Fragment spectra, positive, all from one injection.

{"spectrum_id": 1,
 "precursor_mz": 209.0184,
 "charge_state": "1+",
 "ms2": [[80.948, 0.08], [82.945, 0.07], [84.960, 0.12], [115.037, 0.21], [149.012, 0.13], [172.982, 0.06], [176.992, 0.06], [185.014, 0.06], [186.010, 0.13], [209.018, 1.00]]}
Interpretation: Neutral losses: CH4O to 176.992. Observed at 17 s.

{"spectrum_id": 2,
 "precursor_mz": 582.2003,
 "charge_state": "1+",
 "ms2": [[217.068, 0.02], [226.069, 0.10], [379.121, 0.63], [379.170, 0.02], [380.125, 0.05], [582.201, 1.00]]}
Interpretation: [M+Na]+ of C21H37NO16; a weak lead is COC1OC(CO)C(O)C(OC2OC(CO)C(O)C(O)C2OC2OC(CO)C(O)C(O)C2NC(C)=O)C1O or something close to it. Observed at 18 s.
Assigned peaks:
  226.069 = C8H13NNaO5+
  379.121 = C13H24NaO11+
  582.201 = C21H37NNaO16+ precursor

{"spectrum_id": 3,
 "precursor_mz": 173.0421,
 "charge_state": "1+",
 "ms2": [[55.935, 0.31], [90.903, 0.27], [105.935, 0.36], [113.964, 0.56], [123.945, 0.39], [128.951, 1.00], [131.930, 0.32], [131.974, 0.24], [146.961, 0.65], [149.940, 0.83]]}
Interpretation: Not annotated. Observed at 19 s.

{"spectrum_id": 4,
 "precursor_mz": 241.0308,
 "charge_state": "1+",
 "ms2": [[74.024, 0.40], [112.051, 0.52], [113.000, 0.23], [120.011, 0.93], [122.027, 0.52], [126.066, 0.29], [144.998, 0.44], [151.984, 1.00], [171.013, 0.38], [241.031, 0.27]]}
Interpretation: Tentatively Cystine, NC(CSSCC(N)C(=O)O)C(=O)O (C6H12N2O4S2, [M+H]+). Likely class: Carboxylic acids and derivatives. Observed at 20 s.
Ranked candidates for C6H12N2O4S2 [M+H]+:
  Cystine, NC(CSSCC(N)C(=O)O)C(=O)O 58%
  something else 42%
Assigned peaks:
  74.024 = C2H4NO2+ (C4H9NO2S2 lost)
  120.011 = C3H6NO2S+ (C3H7NO2S lost)
  122.027 = C3H8NO2S+ (C3H5NO2S lost)
  151.984 = C3H6NO2S2+ (C3H7NO2 lost)
  241.031 = C6H13N2O4S2+ precursor

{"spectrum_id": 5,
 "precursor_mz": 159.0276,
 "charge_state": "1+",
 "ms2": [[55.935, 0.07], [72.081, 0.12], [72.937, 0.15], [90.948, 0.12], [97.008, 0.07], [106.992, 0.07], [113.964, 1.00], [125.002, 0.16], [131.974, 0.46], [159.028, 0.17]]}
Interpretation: Likely inorganic or metal-containing ion. Observed at 22 s.

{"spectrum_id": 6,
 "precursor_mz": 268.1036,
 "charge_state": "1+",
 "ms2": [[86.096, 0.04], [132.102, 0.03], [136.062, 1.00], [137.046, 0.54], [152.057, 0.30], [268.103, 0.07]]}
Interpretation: [M+H]+ of C10H13N5O4, probably Adenosine, Nc1ncnc2c1ncn2C1OC(CO)C(O)C1O. Likely class: Purine nucleosides. Observed at 22 s.
Ranked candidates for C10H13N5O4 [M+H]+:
  Adenosine, Nc1ncnc2c1ncn2C1OC(CO)C(O)C1O 79%
  something else 21%
Assigned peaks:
  136.062 = C5H6N5+ protonated adenine
  137.046 = C5H5N4O+ (C5H9NO3 lost)
  152.057 = C5H6N5O+ (C5H8O3 lost)
  268.103 = C10H14N5O4+ precursor

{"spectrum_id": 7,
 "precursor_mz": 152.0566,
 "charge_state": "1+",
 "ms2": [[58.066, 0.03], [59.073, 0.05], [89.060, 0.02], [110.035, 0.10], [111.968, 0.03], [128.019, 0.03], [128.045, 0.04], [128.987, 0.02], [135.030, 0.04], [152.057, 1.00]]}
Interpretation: Ion formula C5H6N5O+; adduct and structure open. Observed at 24 s.

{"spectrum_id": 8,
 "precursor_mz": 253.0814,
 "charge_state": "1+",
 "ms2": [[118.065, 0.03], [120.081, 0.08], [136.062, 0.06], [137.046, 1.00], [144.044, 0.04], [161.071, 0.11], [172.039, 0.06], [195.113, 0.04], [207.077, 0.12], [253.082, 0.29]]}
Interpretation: Best ion formula, uncertain: C11H13N2O5+. Observed at 26 s.

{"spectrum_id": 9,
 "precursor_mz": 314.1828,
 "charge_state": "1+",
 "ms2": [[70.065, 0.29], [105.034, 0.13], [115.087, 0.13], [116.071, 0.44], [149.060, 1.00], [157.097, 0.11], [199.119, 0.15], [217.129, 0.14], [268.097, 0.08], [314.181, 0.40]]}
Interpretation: C13H24N5O4+; most likely C13H23N5O4 as [M+H]+. No structure assigned. A better scan would help confirm this. Observed at 29 s.
Ranked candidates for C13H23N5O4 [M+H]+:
  CC(=O)NC(CCCNC(=N)N)C(=O)N1CCCC1C(=O)O (in silico) 15%
  something else 85%
Assigned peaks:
  70.065 = C4H8N+
  105.034 = C7H5O+
  115.087 = C5H11N2O+ (C8H13N3O3 lost)
  116.071 = C5H10NO2+ (C8H14N4O2 lost)
  149.060 = C9H9O2+ (C4H15N5O2 lost)
  157.097 = C7H13N2O2+ (C6H11N3O2 lost)
  199.119 = C8H15N4O2+ (C5H9NO2 lost)
  217.129 = C8H17N4O3+ (C5H7NO lost)
  314.181 = C13H24N5O4+ precursor

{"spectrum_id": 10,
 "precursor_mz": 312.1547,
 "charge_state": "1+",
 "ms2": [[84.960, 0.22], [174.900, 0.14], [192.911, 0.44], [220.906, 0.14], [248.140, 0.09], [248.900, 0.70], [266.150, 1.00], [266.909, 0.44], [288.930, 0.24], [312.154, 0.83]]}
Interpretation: Best ion formula, uncertain: C14H22N3O5+. This ion alone may not settle the call. Much of the strong signal is not assigned to this ion. Observed at 37 s.

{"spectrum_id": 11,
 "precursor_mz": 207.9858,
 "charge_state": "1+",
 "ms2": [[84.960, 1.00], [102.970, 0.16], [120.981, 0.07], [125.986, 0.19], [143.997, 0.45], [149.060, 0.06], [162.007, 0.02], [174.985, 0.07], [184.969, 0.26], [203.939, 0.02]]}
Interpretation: Likely inorganic or metal-containing ion. Observed at 40 s.

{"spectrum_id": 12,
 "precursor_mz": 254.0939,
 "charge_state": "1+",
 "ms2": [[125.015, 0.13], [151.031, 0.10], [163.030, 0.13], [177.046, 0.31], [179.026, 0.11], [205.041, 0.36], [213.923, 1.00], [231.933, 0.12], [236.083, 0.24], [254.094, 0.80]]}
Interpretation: Best ion formula, uncertain: C13H17ClNO2+. The call may need more than this one scan. Observed at 41 s.
Ranked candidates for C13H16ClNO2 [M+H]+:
  Cyclohexanone, 2-(2-chlorophenyl)-6-hydroxy-2-(methylamino), CNC1(c2ccccc2Cl)CCCC(O)C1=O 15%
  4-Hydroxyketamine, CNC1(c2ccccc2Cl)CC(O)CCC1=O 11%
  CNC1(c2ccccc2Cl)CCC(O)CC1=O 9%
  something else 65%
Assigned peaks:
  125.015 = C7H6Cl+ (C6H11NO2 lost)
  151.031 = C9H8Cl+ (C4H9NO2 lost)
  163.030 = C10H8Cl+ (C3H9NO2 lost)
  177.046 = C11H10Cl+ (C2H7NO2 lost)
  179.026 = C10H8ClO+ (C3H9NO lost)
  205.041 = C12H10ClO+ (CH7NO lost)
  236.083 = C13H15ClNO+ (H2O lost)
  254.094 = C13H17ClNO2+ precursor

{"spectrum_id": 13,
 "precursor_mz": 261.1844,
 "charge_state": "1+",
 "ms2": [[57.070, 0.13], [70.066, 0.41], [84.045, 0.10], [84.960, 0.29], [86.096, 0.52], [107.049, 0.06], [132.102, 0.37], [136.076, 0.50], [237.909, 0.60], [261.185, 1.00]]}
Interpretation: By mass alone: 86.096 C5H12N+, 70.066 C4H8N+, 57.070 C4H9+. Often a marker: 86.096 (leucine or isoleucine immonium), 70.066 (proline immonium); isomers are possible. Observed at 63 s.

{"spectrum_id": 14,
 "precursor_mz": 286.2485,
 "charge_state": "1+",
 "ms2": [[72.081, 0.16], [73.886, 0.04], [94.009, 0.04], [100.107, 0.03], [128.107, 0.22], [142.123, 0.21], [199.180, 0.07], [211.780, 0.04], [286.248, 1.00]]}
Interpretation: C15H32N3O2+; most likely C15H31N3O2 as [M+H]+. No structure assigned. Observed at 63 s.
Assigned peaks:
  72.081 = C4H10N+
  128.107 = C7H14NO+ (C8H18N2O lost)
  142.123 = C8H16NO+ (C7H16N2O lost)
  199.180 = C11H23N2O+ (C4H9NO lost)
  286.248 = C15H32N3O2+ precursor

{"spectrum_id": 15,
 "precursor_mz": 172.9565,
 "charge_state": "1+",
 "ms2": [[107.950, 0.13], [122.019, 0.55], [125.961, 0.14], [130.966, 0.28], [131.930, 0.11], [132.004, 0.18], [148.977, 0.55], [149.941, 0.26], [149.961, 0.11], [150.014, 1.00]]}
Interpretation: Likely inorganic or metal-containing ion. A better scan would help confirm this. Observed at 75 s.

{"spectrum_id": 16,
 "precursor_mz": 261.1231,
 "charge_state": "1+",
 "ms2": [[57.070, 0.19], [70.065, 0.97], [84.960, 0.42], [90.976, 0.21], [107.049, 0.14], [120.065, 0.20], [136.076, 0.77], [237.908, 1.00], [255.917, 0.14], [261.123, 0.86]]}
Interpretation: cyclo(tyrosyl-prolyl), O=C1NC(Cc2ccc(O)cc2)C(=O)N2CCCC12 or a close isomer (C14H16N2O3, [M+H]+). Observed at 78 s.
Ranked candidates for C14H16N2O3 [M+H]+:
  cyclo(tyrosyl-prolyl), O=C1NC(Cc2ccc(O)cc2)C(=O)N2CCCC12 94%
  something else 6%
Assigned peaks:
  57.070 = C4H9+
  70.065 = C4H8N+ (C10H9NO3 lost)
  107.049 = C7H7O+ (C7H10N2O2 lost)
  120.065 = C4H10NO3+ (C10H7N lost)
  136.076 = C8H10NO+ (C6H7NO2 lost)
  261.123 = C14H17N2O3+ precursor

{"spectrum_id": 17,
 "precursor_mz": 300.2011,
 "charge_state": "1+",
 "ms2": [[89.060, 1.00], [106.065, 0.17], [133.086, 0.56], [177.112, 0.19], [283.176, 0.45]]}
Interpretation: Tentatively Hexaethylene glycol, OCCOCCOCCOCCOCCOCCO (C12H26O7, [M+NH4]+). Observed at 94 s.
Ranked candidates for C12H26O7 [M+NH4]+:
  Hexaethylene glycol, OCCOCCOCCOCCOCCOCCO 55%
  something else 45%
Assigned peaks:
  89.060 = C4H9O2+
  133.086 = C6H13O3+ (C6H17NO4 lost)
  283.176 = C12H27O7+ (NH3 lost)

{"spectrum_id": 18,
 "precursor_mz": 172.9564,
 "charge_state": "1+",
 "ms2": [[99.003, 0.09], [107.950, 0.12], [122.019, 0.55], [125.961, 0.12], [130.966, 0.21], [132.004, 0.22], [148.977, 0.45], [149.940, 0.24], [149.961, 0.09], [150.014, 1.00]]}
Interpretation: Likely inorganic or metal-containing ion. A better scan would help confirm this. Observed at 109 s.

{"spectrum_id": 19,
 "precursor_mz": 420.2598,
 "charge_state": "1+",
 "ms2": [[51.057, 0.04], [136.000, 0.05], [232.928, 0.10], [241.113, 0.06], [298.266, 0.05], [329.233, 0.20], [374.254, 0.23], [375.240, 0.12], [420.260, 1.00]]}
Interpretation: Neutral losses: CH3NO to 375.240, CH2O2 to 374.254. Candidate ion formulas, none certain: C21H42NO3S2+ (60% of fragment height). Observed at 112 s.

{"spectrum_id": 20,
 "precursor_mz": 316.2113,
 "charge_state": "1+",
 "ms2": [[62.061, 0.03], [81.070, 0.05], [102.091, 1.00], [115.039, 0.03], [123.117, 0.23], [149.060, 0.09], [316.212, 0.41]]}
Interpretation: C16H30NO5+; most likely C16H29NO5 as [M+H]+. No structure assigned. Observed at 120 s.
Ranked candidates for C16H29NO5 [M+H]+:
  COC(=O)CCC(=O)OCCN1C(C)(C)CC(O)CC1(C)C 11%
  CC1(C)CC(OC(=O)CCCC(=O)O)CC(C)(C)N1CCO (in silico) 3%
  COC(=O)CCC(=O)OC1CC(C)(C)N(CCO)C(C)(C)C1 (in silico) 3%
  something else 83%
Assigned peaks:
  81.070 = C6H9+
  102.091 = C5H12NO+
  123.117 = C9H15+ (C7H15NO5 lost)
  149.060 = C9H9O2+ (C7H21NO3 lost)
  316.212 = C16H30NO5+ precursor

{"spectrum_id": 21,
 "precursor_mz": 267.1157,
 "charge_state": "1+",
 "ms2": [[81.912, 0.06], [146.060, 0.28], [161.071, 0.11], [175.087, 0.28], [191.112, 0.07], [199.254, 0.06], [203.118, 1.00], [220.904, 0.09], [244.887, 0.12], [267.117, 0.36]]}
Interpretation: Candidate ion formulas, none certain: C13H19N2O2S+ (50% of fragment height). Observed at 134 s.

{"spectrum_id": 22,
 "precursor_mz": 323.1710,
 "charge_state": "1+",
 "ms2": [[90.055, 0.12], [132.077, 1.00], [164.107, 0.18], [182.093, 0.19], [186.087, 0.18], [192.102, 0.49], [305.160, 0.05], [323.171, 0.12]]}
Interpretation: Candidate ion formulas, none certain: C15H23N4O4+ (97% of fragment height). The first would be C15H22N4O4 as [M+H]+. Assuming C15H23N4O4+: peaks explained: 305.160 C15H21N4O3+, 192.102 C11H14NO2+, 186.087 C7H12N3O3+, 182.093 C8H12N3O2+, 164.107 C10H14NO+, 132.077 C4H10N3O2+, 90.055 C3H8NO2+. Observed at 135 s.

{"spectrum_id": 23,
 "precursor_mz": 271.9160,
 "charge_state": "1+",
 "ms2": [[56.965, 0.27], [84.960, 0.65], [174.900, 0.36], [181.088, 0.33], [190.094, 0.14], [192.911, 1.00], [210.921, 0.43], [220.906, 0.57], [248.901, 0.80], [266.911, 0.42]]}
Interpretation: Likely inorganic or metal-containing ion. Observed at 138 s.

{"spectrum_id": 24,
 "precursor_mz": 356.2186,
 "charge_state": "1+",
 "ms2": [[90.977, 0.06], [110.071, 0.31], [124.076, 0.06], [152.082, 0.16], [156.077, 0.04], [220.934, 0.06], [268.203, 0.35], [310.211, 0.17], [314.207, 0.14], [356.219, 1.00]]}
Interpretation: Tentatively N(alpha)-acetyl-N(tele)-(1,4-dihydroxynonan-3-yl)-histidine, CCCCCC(O)C(CCO)n1cnc(CC(NC(C)=O)C(=O)O)c1 (C17H29N3O5, [M+H]+). Observed at 140 s.
Ranked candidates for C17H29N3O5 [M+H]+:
  N(alpha)-acetyl-N(tele)-(1,4-dihydroxynonan-3-yl)-histidine, CCCCCC(O)C(CCO)n1cnc(CC(NC(C)=O)C(=O)O)c1 56%
  something else 44%
Assigned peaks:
  110.071 = C5H8N3+
  124.076 = C7H10NO+
  152.082 = C7H10N3O+
  156.077 = C6H10N3O2+
  268.203 = C14H26N3O2+ (C3H4O3 lost)
  314.207 = C15H28N3O4+ (C2H2O lost)
  356.219 = C17H30N3O5+ precursor

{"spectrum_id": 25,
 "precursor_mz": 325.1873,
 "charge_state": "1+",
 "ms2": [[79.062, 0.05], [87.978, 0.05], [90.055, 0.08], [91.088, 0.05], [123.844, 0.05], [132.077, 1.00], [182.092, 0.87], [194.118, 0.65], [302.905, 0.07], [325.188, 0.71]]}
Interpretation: Candidate ion formulas, none certain: C15H25N4O4+ (79% of fragment height). The first would be C15H24N4O4 as [M+H]+. Assuming C15H25N4O4+: fragments: 194.118 C11H16NO2+, 182.092 C8H12N3O2+, 132.077 C4H10N3O2+, 90.055 C3H8NO2+. Observed at 143 s.

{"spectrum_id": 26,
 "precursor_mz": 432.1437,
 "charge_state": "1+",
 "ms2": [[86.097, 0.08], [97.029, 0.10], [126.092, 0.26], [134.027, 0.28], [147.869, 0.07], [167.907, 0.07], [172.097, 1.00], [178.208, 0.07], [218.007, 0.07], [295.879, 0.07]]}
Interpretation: By mass alone: 172.097 C8H14NO3+, 126.092 C7H12NO+, 97.029 C5H5O2+, 86.097 C5H12N+. Candidate ion formulas, none certain: C17H26N3O8S+ (64% of fragment height). Observed at 143 s.

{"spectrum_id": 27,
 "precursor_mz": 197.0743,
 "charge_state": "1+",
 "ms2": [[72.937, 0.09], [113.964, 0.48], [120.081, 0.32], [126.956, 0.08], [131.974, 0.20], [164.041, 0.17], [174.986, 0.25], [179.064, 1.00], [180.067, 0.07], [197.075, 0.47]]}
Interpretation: Neutral losses: H2O to 179.064. By mass alone: 120.081 C8H10N+. Often a marker: 120.081 (phenylalanine immonium); isomers are possible. Observed at 144 s.

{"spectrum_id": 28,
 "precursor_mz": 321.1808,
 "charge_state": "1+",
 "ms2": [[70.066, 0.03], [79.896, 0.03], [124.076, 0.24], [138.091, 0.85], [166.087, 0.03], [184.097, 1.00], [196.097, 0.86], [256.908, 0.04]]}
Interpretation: Best ion formula, uncertain: C17H25N2O4+. This ion alone may not settle the call. Observed at 149 s.
Assigned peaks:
  124.076 = C7H10NO+ (C10H15NO3 lost)
  138.091 = C8H12NO+ (C9H13NO3 lost)
  184.097 = C9H14NO3+ (C8H11NO lost)
  196.097 = C10H14NO3+ (C7H11NO lost)

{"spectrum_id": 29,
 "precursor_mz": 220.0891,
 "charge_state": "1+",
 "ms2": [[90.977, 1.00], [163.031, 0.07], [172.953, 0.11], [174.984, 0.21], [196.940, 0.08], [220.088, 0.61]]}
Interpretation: Best ion formula, uncertain: C13H15ClN+. This ion alone may not settle the call. Much of the strong signal is not assigned to this ion. Observed at 153 s.

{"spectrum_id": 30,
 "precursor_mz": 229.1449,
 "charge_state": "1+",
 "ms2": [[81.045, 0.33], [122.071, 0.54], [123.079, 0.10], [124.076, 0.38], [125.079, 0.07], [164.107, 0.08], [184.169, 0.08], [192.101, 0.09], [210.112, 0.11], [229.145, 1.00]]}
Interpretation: By mass alone: 164.107 C10H14NO+, 122.071 C6H8N3+, 81.045 C4H5N2+. Observed at 157 s.

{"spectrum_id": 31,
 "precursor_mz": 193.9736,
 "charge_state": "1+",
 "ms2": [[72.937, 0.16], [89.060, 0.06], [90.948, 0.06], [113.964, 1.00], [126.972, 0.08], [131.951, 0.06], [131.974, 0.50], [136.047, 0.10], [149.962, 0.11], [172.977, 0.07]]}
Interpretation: Likely inorganic or metal-containing ion. Observed at 158 s.

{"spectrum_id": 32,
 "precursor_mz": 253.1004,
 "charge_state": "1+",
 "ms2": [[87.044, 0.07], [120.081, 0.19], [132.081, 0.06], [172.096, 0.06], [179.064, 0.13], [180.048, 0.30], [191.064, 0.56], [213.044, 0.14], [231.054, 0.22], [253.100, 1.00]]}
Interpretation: Best ion formula, uncertain: C12H17N2O2S+. A better scan would help confirm this. Observed at 161 s.
Assigned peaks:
  87.044 = C4H7O2+ (C8H10N2S lost)
  120.081 = C8H10N+ (C4H7NO2S lost)
  132.081 = C9H10N+ (C3H7NO2S lost)
  179.064 = C9H11N2S+ (C3H6O2 lost)
  180.048 = C9H10NOS+ (C3H7NO lost)
  191.064 = C10H11N2S+ (C2H6O2 lost)
  253.100 = C12H17N2O2S+ precursor

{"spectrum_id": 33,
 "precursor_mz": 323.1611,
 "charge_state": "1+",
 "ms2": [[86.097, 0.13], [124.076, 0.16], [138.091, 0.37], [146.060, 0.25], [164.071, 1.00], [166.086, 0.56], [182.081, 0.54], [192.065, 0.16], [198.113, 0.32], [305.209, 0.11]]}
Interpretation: By mass alone: 124.076 C7H10NO+, 86.097 C5H12N+. Candidate ion formulas, none certain: C16H23N2O5+ (73% of fragment height). Observed at 165 s.

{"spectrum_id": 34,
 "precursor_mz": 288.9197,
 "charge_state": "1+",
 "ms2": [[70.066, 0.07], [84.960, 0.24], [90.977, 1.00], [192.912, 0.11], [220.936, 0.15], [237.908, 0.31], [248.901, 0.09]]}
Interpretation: Likely inorganic or metal-containing ion. Observed at 169 s.

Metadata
Sample origin: Mus musculus
Instrument: Q Exactive
Preparation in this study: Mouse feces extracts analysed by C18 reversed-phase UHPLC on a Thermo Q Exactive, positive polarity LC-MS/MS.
Material: feces
Medium: high-fat diet
Genotype: Fpr1 knockout
Study: SEED - Fpr1
